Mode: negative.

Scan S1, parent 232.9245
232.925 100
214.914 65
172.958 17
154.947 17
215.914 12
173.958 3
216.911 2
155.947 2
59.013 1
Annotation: Likely inorganic or metal-containing ion. Retention time: 3.9 min. Energy setting: 30.

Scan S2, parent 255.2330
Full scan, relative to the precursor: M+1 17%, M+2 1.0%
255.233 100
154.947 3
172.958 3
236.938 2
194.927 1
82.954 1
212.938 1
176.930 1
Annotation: The ion is C16H31O2-. Retention time: 4.0 min. Energy setting: 30.

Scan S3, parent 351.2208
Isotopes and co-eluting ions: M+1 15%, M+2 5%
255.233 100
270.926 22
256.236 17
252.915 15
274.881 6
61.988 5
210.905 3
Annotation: Ranked ion formulas (unconfirmed): C17H35O5S- (score 0.23, explains 32%). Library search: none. Retention time: 3.9 min. Energy setting: 30.

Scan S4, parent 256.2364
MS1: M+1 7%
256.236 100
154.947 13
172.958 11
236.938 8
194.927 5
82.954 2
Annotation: The ion is C16H31O2-. What was isolated is the M+1 isotope of that ion. Retention time: 3.9 min. Energy setting: 30.

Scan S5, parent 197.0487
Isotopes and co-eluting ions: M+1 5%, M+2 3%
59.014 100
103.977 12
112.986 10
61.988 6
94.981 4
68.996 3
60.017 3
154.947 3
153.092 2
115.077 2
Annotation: Low-mass fragments fit 59.014 C2H3O2-. Ranked ion formulas (unconfirmed): C6H13O5S- (score 0.78, explains 45%). If right, neutral C6H14O5S, [M-H]-. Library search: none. Retention time: 3.9 min. Energy setting: 30.

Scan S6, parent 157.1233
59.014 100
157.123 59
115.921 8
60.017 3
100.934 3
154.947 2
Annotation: Tentatively Heptyl acetate, CCCCCCCOC(C)=O (C9H18O2, [M-H]-). The spectrum may be mixed. Retention time: 3.9 min. Energy setting: 30.
Chance of each structure for C9H18O2 [M-H]-: 0.66 Heptyl acetate, CCCCCCCOC(C)=O; 0.34 not listed
Fragment ions: 157.123 = C9H17O2- precursor; 59.014 = C2H3O2- (C7H14 lost)

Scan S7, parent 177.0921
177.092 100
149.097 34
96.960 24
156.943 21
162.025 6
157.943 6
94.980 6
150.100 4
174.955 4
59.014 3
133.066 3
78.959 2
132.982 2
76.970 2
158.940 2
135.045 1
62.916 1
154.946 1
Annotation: C11H13O2-; most likely C11H14O2 as [M-H]-. No structure assigned. Retention time: 3.9 min. Energy setting: 30.

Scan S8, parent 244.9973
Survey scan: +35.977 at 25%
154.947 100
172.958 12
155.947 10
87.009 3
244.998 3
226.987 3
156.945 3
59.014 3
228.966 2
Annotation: Likely inorganic or metal-containing ion. Retention time: 4.0 min. Energy setting: 30.

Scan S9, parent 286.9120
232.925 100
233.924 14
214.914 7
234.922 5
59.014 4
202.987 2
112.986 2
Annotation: Likely inorganic or metal-containing ion. Retention time: 3.9 min. Energy setting: 30.

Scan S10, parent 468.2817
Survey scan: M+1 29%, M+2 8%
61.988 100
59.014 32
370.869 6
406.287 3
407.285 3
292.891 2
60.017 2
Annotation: Low-mass fragments fit 59.014 C2H3O2-. Ranked ion formulas (unconfirmed): C21H42NO10- (score 0.78, explains 58%). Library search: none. Retention time: 3.9 min. Energy setting: 30.

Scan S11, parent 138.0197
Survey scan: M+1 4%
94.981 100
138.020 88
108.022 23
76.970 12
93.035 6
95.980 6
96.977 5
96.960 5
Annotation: The ion is C6H4NO3-. Some main peaks are unassigned, so the spectrum may be mixed. Retention time: 4.0 min. Energy setting: 30.

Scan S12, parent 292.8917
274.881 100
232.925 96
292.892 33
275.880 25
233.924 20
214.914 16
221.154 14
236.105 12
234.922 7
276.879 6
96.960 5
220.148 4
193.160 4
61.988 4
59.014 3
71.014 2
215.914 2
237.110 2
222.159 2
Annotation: Likely inorganic or metal-containing ion. Retention time: 4.0 min. Energy setting: 30.

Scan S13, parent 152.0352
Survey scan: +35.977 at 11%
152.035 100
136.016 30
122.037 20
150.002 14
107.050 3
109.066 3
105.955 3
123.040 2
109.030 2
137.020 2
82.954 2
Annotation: [M-H]- of C7H7NO3; a weak lead is 4-methyl-2-nitrophenol, Cc1ccc(O)c([N+](=O)[O-])c1 or something close to it. Retention time: 3.9 min. Energy setting: 30.

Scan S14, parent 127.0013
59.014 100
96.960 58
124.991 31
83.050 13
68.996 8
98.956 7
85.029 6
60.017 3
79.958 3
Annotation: Low-mass fragments fit 59.014 C2H3O2-. No confident formula. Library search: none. Retention time: 4.0 min. Energy setting: 30.

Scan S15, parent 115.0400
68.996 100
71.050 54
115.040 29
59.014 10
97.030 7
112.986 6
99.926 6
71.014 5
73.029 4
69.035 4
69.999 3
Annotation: C5H7O3-; most likely C5H8O3 as [M-H]-. No structure assigned. The spectrum may be mixed. Retention time: 4.0 min. Energy setting: 30.

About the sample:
MS platform: Thermo Q Exactive Orbitrap
Run details: run type: pooled QC; chromatography: Reversed phase; ACQUITY UPLC BEH C18 (50 x 2.1 mm, 1.7 µm); material: Blood (serum)
Study: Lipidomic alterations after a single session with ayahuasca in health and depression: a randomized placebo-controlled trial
